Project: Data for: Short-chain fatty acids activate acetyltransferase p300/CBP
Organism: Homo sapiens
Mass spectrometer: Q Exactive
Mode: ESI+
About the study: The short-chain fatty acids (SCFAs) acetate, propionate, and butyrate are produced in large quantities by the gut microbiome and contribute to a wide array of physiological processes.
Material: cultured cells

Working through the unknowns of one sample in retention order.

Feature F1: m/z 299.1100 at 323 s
[76.0024,21];[179.0319,28] [C7H8NaO4+ (C5H12O3 lost)];[211.0580,113] [C8H12NaO5+ (C4H8O2 lost)];[225.0737,30] [C9H14NaO5+ (C3H6O2 lost)];[271.0793,53] [C10H16NaO7+ (C2H4 lost)];
[299.1110,999] [C12H20NaO7+ precursor]
Assignment: Tentatively Triethyl citrate, CCOC(=O)CC(O)(CC(=O)OCC)C(=O)OCC (C12H20O7, [M+Na]+). Likely class: Carboxylic acids and derivatives. (p = 0.66).
Ranked candidates for C12H20O7 [M+Na]+: 0.66 Triethyl citrate, CCOC(=O)CC(O)(CC(=O)OCC)C(=O)OCC; 0.05 diethyl 3-hydroxy-3-(2-methoxyacetyl)pentanedioate, CCOC(=O)CC(O)(CC(=O)OCC)C(=O)COC; 0.29 something else

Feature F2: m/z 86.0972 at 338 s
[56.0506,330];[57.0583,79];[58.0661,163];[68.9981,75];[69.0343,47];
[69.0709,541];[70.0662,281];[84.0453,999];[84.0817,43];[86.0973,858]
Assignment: Neutral losses: NH3 to 69.0709, C2H4 to 58.0661. By mass alone: 70.0662 C4H8N+, 69.0709 C5H9+, 58.0661 C3H8N+, 56.0506 C3H6N+.

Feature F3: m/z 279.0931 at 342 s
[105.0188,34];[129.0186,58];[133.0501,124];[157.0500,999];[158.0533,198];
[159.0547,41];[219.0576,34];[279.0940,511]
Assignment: Tentative composition C18H16OP+. Some main peaks are unassigned, so the spectrum may be mixed.

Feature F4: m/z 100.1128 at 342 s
[55.0553,367] [C4H7+ (C2H7N lost)];[56.9659,839];[58.0662,165] [C3H8N+ (C3H6 lost)];[59.0613,163];[71.9532,91];
[72.0817,124] [C4H10N+ (C2H4 lost)];[74.0973,35];[83.0864,999] [C6H11+ (NH3 lost)];[84.0452,69];[85.0293,164];
[86.0968,45] [C5H12N+ (CH2 lost)];[100.1129,437] [C6H14N+ precursor]
Assignment: Likely Cyclohexylamine, NC1CCCCC1 (C6H13N, [M+H]+). Likely class: Organonitrogen compounds. (p = 0.80).
Ranked candidates for C6H13N [M+H]+: 0.80 Cyclohexylamine, NC1CCCCC1; 0.20 something else

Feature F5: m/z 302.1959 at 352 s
[70.9702,32];[72.0818,45] [C4H10N+];[98.9666,39];[145.0490,73];[162.0765,398] [C6H12NO4+ (C9H16O lost)];
[198.1002,41];[202.1082,999] [C9H16NO4+ (C6H12O lost)];[203.1109,80];[223.1257,48];[228.2673,44];
[285.2638,55];[302.1968,969] [C15H28NO5+ precursor]
Assignment: Likely CC1(C)CC(O)CC(C)(C)N1CCOC(=O)CCC(=O)O (C15H27NO5, [M+H]+). (p = 0.71).
Ranked candidates for C15H27NO5 [M+H]+: 0.71 CC1(C)CC(O)CC(C)(C)N1CCOC(=O)CCC(=O)O; 0.29 something else

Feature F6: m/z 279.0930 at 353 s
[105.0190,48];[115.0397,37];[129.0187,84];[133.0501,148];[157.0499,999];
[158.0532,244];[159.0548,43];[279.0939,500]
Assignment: Tentative composition C18H16OP+. Some main peaks are unassigned, so the spectrum may be mixed.

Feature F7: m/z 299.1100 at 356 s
[52.9396,30];[79.1114,31];[120.9963,26];[211.0581,145] [C8H12NaO5+ (C4H8O2 lost)];[271.0809,71] [C10H16NaO7+ (C2H4 lost)];
[299.1111,999] [C12H20NaO7+ precursor]
Assignment: Likely Triethyl citrate, CCOC(=O)CC(O)(CC(=O)OCC)C(=O)OCC (C12H20O7, [M+Na]+). Likely class: Carboxylic acids and derivatives. (p = 0.86).
Ranked candidates for C12H20O7 [M+Na]+: 0.86 Triethyl citrate, CCOC(=O)CC(O)(CC(=O)OCC)C(=O)OCC; 0.14 something else

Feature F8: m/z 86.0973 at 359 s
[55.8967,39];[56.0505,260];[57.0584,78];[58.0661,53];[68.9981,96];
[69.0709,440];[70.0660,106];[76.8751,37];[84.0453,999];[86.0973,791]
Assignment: Neutral losses: NH3 to 69.0709. By mass alone: 70.0660 C4H8N+, 69.0709 C5H9+, 58.0661 C3H8N+, 56.0505 C3H6N+.

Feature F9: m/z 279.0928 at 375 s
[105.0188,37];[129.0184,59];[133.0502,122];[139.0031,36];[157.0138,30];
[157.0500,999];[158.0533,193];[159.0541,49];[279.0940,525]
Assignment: Tentative composition C18H16OP+. Some main peaks are unassigned, so the spectrum may be mixed.

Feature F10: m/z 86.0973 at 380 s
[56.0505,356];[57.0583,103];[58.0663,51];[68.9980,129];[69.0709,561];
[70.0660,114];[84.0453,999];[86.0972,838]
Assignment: Neutral losses: NH3 to 69.0709. By mass alone: 70.0660 C4H8N+, 69.0709 C5H9+, 58.0663 C3H8N+, 56.0505 C3H6N+.

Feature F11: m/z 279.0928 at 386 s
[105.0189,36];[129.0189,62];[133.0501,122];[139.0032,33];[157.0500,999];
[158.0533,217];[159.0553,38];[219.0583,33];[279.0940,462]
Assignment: Tentative composition C18H16OP+. Some main peaks are unassigned, so the spectrum may be mixed.

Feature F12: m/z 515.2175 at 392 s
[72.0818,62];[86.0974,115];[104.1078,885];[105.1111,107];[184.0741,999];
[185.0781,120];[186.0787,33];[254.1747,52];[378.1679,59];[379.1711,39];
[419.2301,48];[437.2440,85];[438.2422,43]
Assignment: By mass alone: 104.1078 C5H14NO+, 86.0974 C5H12N+, 72.0818 C4H10N+.

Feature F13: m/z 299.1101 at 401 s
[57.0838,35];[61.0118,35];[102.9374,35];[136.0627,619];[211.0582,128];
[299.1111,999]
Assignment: Composition C12H20NaO7+; not identified further. A better scan would help confirm this.

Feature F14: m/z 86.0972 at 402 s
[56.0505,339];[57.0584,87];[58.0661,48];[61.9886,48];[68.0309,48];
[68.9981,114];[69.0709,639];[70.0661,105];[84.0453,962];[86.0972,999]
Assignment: Neutral losses: NH3 to 69.0709. By mass alone: 70.0661 C4H8N+, 69.0709 C5H9+, 56.0505 C3H6N+.

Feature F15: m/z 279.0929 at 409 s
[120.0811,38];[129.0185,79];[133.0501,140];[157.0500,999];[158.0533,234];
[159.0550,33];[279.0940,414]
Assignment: Tentative composition C18H16OP+. Some main peaks are unassigned, so the spectrum may be mixed.
